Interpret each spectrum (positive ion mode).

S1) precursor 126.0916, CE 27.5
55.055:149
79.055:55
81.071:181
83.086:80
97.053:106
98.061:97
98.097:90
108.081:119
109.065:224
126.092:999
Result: Ion C7H12NO+, likely [M+H]+ of C7H11NO; structure open.
Fragment ions: 126.092 C7H12NO+ precursor; 109.065 C7H9O+ (NH3 lost); 108.081 C7H10N+ (H2O lost); 98.097 C6H12N+ (CO lost); 98.061 C5H8NO+ (C2H4 lost); 83.086 C6H11+ (HNCO lost); 81.071 C6H9+ (CH3NO lost); 79.055 C6H7+ (CH5NO lost); 55.055 C4H7+ (C3H5NO lost)
Ranked candidates for C7H11NO [M+H]+: 4-ethyl-3-methyl-1,2-dihydropyrrol-5-one, CCC1=C(C)CNC1=O: 16%; 4-propyl-1,2-dihydropyrrol-5-one, CCCC1=CCNC1=O: 8%; none of these: 76%

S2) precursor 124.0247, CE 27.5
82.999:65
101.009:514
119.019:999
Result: Likely magnesium adduct ion: MgC4H6NO2+.

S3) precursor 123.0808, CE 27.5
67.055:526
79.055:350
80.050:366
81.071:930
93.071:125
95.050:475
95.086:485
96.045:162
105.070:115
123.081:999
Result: Ion C8H11O+, likely [M+H]+ of C8H10O; structure open.
Fragment ions: 123.081 C8H11O+ precursor; 105.070 C8H9+ (H2O lost); 95.086 C7H11+ (CO lost); 95.050 C6H7O+ (C2H4 lost); 93.071 C7H9+ (CH2O lost); 81.071 C6H9+ (C2H2O lost); 79.055 C6H7+ (C2H4O lost); 67.055 C5H7+ (C3H4O lost)
Ranked candidates for C8H10O [M+H]+: 4-Ethylphenol, CCc1ccc(O)cc1: 6%; 2-Phenylethanol, OCCc1ccccc1: 3%; 2-Ethylphenol, CCc1ccccc1O: 3%; none of these: 88%

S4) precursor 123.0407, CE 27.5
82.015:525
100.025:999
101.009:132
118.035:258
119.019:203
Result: Likely magnesium adduct ion: MgC4H7N2O+.

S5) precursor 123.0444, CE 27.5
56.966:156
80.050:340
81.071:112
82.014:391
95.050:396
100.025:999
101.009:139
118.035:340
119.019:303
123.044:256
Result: The ion is C7H7O2+. Some main peaks are unassigned, so the spectrum may be mixed.

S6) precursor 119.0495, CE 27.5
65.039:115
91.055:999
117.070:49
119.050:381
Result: The ion is C8H7O+.
Fragment ions: 119.050 C8H7O+ precursor; 91.055 C7H7+ (CO lost); 65.039 C5H5+ (C3H2O lost)
Ranked candidates: Phenylacetic acid, O=C(O)Cc1ccccc1 as [M+H-H2O]+: 30%; 4-ethenylidenecyclohexa-2,5-dien-1-one, C=C=C1C=CC(=O)C=C1 as [M+H]+: 4%; none of these: 66%

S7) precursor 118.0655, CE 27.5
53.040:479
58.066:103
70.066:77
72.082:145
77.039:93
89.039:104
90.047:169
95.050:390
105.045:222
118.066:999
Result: The ion is C8H8N+.

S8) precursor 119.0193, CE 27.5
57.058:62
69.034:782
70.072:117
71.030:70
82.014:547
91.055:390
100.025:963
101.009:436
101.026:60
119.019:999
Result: Likely magnesium adduct ion: MgC2H7O4+.

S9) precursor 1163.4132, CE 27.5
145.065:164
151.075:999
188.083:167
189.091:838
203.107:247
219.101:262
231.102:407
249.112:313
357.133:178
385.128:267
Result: Formula: undetermined. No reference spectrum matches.

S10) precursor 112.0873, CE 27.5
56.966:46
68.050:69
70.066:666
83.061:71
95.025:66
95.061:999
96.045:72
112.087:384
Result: [M+H]+ of C5H9N3, probably Histamine, NCCc1c[nH]cn1.
Fragment ions: 112.087 C5H10N3+ precursor; 95.061 C5H7N2+ (NH3 lost); 83.061 C4H7N2+ (CH3N lost); 70.066 C4H8N+ (CH2N2 lost); 68.050 C4H6N+ (CH4N2 lost)
Ranked candidates for C5H9N3 [M+H]+: Histamine, NCCc1c[nH]cn1: 78%; none of these: 22%

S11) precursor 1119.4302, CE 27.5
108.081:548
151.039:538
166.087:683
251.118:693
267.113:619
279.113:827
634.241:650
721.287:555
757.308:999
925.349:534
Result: Small ions: 108.081 C7H10N+. Formula: undetermined. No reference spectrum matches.

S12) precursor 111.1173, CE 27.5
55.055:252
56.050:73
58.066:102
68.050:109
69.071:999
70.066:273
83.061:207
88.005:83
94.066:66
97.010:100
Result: Precursor loses C3H6 to 69.071, C4H8 to 55.055. Formula: undetermined. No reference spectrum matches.

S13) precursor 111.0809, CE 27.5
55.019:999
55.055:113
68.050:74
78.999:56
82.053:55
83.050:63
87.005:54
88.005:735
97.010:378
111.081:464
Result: Ion formula probably C7H11O+. The call may need more than this one scan.

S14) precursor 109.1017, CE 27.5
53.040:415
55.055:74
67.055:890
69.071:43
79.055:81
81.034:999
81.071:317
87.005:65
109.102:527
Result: The ion is C8H13+.
Fragment ions: 109.102 C8H13+ precursor; 81.071 C6H9+ (C2H4 lost); 79.055 C6H7+ (C2H6 lost); 69.071 C5H9+ (C3H4 lost); 67.055 C5H7+ (C3H6 lost); 55.055 C4H7+ (C4H6 lost); 53.040 C4H5+ (C4H8 lost)

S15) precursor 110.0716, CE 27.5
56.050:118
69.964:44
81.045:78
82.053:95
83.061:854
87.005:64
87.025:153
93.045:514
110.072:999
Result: Ion C5H8N3+, likely [M+H]+ of C5H7N3; structure open.
Fragment ions: 110.072 C5H8N3+ precursor; 93.045 C5H5N2+ (NH3 lost); 83.061 C4H7N2+ (HCN lost); 81.045 C4H5N2+ (CH3N lost); 56.050 C3H6N+ (C2H2N2 lost)
Ranked candidates for C5H7N3 [M+H]+: 2-(1H-imidazol-5-yl)ethenamine, NC=Cc1cnc[nH]1: 7%; 3,4-diaminopyridine, N=c1cc[nH]cc1N: 4%; none of these: 89%

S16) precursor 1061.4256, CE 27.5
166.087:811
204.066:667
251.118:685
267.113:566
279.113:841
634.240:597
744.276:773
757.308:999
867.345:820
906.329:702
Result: Formula: undetermined. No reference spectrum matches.

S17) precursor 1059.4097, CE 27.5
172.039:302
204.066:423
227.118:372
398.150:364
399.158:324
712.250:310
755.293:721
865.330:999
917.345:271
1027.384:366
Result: Precursor loses CH4O to 1027.384. Formula: undetermined. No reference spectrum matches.

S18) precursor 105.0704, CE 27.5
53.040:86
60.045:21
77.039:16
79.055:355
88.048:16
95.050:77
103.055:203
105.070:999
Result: Small ions: 103.055 C8H7+, 79.055 C6H7+. Formula: undetermined. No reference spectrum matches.

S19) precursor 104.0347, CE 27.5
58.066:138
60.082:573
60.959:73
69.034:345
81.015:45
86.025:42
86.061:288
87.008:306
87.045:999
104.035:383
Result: Precursor loses NH3 to 87.008. Small ions: 87.008 C3H3O3+. Formula: undetermined. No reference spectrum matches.

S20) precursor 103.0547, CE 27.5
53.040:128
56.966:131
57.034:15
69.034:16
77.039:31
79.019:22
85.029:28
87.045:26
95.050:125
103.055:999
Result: Ion formula probably C8H7+. The call may need more than this one scan.

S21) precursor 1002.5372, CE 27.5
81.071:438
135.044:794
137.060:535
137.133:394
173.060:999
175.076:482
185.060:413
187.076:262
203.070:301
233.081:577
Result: Small ions: 137.133 C10H17+, 81.071 C6H9+. Formula: undetermined. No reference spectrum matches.

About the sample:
Study organism: Zanthoxylum armatum
Mass spectrometer: Q Exactive
Study: Reference metabolome of Zanthoxylum armatum, several tissues, redundant spectra removed
